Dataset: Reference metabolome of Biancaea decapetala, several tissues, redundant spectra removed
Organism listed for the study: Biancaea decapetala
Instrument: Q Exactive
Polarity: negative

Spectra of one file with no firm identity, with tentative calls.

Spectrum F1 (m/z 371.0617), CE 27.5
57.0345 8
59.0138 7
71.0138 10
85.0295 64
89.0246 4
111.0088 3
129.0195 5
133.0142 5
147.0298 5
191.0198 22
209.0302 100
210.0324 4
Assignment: Tentatively 2-O-caffeoylglucaric acid, O=C(C=Cc1ccc(O)c(O)c1)OC(C(=O)O)C(O)C(O)C(O)C(=O)O (C15H16O11, [M-H]-). Class: Organooxygen compounds. Estimated probability 0.66.
Peak formulas, by exact mass: m/z 209.0302 C6H9O8- loss of C9H6O3 | m/z 191.0198 C6H7O7- loss of C9H8O4 | m/z 147.0298 C5H7O5- | m/z 133.0142 C4H5O5- | m/z 129.0195 C5H5O4- | m/z 89.0246 C3H5O3- | m/z 85.0295 C4H5O2- | m/z 71.0138 C3H3O2- | m/z 59.0138 C2H3O2- | m/z 57.0345 C3H5O-
Chance of each structure for C15H16O11 [M-H]-: 0.66 2-O-caffeoylglucaric acid, O=C(C=Cc1ccc(O)c(O)c1)OC(C(=O)O)C(O)C(O)C(O)C(=O)O | 0.07 O=C(C=Cc1ccc(O)c(O)c1)OC(=O)C(O)C(O)C(O)C(O)C(=O)O | 0.27 other

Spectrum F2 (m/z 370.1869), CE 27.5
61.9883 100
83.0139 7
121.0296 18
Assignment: Tentative formulas, best first: C18H28NO7-, score 0.89. Under C18H28NO7-: peaks explained: 121.0296 C7H5O2-, 83.0139 C4H3O2-.

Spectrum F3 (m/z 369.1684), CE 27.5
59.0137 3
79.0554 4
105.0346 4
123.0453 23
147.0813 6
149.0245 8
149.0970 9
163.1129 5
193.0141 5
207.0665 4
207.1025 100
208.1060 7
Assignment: Tentative formulas, best first: C15H30O8P-, score 0.84. Under C15H30O8P-: fragment formulas: 207.1025 C12H15O3-, 163.1129 C11H15O-, 149.0970 C10H13O-, 149.0245 C8H5O3-, 147.0813 C10H11O-, 123.0453 C7H7O2-, 105.0346 C7H5O-.

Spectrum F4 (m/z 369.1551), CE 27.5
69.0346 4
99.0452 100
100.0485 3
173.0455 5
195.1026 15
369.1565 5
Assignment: Ion C18H25O8-, likely [M-H]- of C18H26O8; structure open. Estimated probability 0.74.
Peak formulas, by exact mass: m/z 369.1565 C18H25O8- (precursor) | m/z 195.1026 C11H15O3- loss of C7H10O5 | m/z 173.0455 C7H9O5- loss of C11H16O3 | m/z 99.0452 C5H7O2-

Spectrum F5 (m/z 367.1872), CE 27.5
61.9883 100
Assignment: Tentative formulas, best first: C18H27N2O6-, score 0.53.

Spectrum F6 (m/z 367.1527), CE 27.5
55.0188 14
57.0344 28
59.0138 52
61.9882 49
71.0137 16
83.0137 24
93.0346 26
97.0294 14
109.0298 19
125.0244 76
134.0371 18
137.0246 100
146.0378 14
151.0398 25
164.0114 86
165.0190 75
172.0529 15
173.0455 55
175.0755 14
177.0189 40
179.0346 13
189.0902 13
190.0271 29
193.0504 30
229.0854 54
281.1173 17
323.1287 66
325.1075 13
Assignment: Small ions: 125.0244 C6H5O3-, 109.0298 C6H5O2-, 97.0294 C5H5O2-, 93.0346 C6H5O-, 83.0137 C4H3O2-, 71.0137 C3H3O2-, 59.0138 C2H3O2-, 57.0344 C3H5O-, 55.0188 C3H3O-.

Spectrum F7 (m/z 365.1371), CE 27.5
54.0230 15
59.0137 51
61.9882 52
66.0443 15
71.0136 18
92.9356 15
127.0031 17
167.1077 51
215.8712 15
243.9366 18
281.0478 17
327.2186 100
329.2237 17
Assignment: Small ions: 71.0136 C3H3O2-, 59.0137 C2H3O2-.

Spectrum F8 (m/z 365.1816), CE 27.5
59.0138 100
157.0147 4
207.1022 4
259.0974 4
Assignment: Tentative formulas, best first: C16H29O9-, score 0.87. Under C16H29O9-: fragments: 157.0147 C6H5O5-, 59.0138 C2H3O2-.

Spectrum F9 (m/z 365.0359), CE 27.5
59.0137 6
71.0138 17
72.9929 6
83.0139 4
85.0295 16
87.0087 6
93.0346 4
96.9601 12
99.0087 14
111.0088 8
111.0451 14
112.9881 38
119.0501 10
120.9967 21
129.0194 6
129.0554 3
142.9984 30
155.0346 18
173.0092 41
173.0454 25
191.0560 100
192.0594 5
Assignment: Small ions: 142.9984 C5H3O5-, 129.0194 C5H5O4-, 119.0501 C8H7O-, 111.0451 C6H7O2-, 111.0088 C5H3O3-, 99.0087 C4H3O3-, 87.0087 C3H3O3-, 85.0295 C4H5O2-, 72.9929 C2HO3-, 71.0138 C3H3O2-, 59.0137 C2H3O2-.

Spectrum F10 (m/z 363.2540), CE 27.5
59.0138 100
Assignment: Ion C22H35O4-, likely [M-H]- of C22H36O4; structure open. Estimated probability 0.78.
Peak formulas, by exact mass: m/z 59.0138 C2H3O2-

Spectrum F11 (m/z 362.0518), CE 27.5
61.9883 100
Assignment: Reads as inorganic or metal-containing ion. Estimated probability 0.80.

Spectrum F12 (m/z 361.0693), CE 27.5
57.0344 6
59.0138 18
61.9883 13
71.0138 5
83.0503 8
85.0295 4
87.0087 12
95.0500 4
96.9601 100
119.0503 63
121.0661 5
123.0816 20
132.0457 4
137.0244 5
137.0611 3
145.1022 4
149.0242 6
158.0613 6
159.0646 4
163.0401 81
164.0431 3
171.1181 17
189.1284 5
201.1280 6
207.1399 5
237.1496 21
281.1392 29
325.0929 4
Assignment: Small ions: 149.0242 C8H5O3-, 123.0816 C8H11O-, 121.0661 C8H9O-, 87.0087 C3H3O3-, 83.0503 C5H7O-, 71.0138 C3H3O2-, 59.0138 C2H3O2-, 57.0344 C3H5O-.

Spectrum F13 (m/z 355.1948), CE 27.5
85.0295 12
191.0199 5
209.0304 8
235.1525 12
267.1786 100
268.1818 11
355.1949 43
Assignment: Small ions: 85.0295 C4H5O2-. Tentative formulas, best first: C19H31O4S-, score 0.45.

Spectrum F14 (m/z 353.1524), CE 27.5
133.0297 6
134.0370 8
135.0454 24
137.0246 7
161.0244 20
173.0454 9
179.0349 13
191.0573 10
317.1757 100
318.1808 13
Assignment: Ion C19H26ClO4-, likely [M+Cl]- of C19H26O4; structure open. Estimated probability 0.85.
Peak formulas, by exact mass: m/z 317.1757 C19H25O4- loss of HCl | m/z 179.0349 C9H7O4- loss of C10H19Cl | m/z 161.0244 C9H5O3- loss of C10H21ClO | m/z 137.0246 C7H5O3- | m/z 135.0454 C8H7O2- | m/z 133.0297 C8H5O2-
Chance of each structure for C19H26O4 [M+Cl]-: 0.29 CC1CCC(C(C)C)C(OC(=O)C=Cc2ccc(O)c(O)c2)C1 | 0.03 C=CCCCCCCCCOC(=O)C=Cc1ccc(O)c(O)c1 (in silico) | 0.68 other

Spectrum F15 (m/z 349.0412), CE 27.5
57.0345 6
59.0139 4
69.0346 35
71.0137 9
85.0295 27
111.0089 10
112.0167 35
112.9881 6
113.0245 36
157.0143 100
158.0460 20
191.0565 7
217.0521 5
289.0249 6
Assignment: Ion C12H13O12-, likely [M-H]- of C12H14O12; structure open. Estimated probability 0.76.
Peak formulas, by exact mass: m/z 157.0143 C6H5O5- loss of C6H8O7 | m/z 113.0245 C5H5O3- | m/z 112.9881 C4HO4- | m/z 112.0167 C5H4O3-• | m/z 111.0089 C5H3O3- | m/z 85.0295 C4H5O2- | m/z 71.0137 C3H3O2- | m/z 69.0346 C4H5O- | m/z 57.0345 C3H5O-
Chance of each structure for C12H14O12 [M-H]-: 0.34 O=C(O)CC(CC(=O)OC(CC(=O)O)(CC(=O)O)C(=O)O)C(=O)O | 0.17 O=C(O)COC(CC(=O)OC(=O)CC(CC(=O)O)C(=O)O)C(=O)O | 0.11 hexane-1,2,3,4,5,6-hexacarboxylic acid, O=C(O)CC(C(=O)O)C(C(=O)O)C(C(=O)O)C(CC(=O)O)C(=O)O | 0.06 O=C(O)CC(CC(=O)OC(=O)CC(O)(CC(=O)O)C(=O)O)C(=O)O | 0.32 other
